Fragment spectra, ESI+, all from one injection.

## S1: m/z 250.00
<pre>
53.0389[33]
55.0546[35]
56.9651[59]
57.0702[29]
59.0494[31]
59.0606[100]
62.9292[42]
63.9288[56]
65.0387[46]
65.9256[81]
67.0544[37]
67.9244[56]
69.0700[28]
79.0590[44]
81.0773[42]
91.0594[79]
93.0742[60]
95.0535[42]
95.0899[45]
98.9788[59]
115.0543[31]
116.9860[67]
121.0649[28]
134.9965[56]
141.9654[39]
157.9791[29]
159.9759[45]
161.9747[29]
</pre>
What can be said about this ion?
Reads as inorganic or metal-containing ion. This scan alone may not settle the call. Confidence 0.78. Retention 4.4 min.

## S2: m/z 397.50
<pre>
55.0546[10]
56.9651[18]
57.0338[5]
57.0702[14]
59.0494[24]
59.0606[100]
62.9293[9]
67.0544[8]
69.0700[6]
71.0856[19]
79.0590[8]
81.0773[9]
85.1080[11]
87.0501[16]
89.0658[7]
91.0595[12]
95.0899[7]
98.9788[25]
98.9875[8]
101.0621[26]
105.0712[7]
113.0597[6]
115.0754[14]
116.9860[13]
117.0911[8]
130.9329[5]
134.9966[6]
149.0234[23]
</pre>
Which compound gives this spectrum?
Reads as inorganic or metal-containing ion. This scan alone may not settle the call. Confidence 0.78. Retention 4.4 min.

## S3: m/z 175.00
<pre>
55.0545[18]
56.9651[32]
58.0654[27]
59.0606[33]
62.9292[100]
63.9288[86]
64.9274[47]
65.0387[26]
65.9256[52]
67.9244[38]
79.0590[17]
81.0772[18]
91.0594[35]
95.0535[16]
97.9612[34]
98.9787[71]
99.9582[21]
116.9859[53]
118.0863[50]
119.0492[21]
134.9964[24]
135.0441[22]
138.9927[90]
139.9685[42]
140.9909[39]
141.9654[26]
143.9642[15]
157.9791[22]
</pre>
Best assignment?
Reads as inorganic or metal-containing ion. This scan alone may not settle the call. Confidence 0.78. Retention 4.4 min.

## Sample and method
Instrument: Q Exactive HF-X
Study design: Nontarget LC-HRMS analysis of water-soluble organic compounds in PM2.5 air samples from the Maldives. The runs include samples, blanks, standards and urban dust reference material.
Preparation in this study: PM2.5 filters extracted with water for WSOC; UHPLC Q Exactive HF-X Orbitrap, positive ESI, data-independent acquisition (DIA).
Extract: water (water-soluble organic compounds)
Material: retention time index standard mix
Run type: standard
Title: MCOH LC-Orbitrap HRMS ESI+ WSOC Dataset
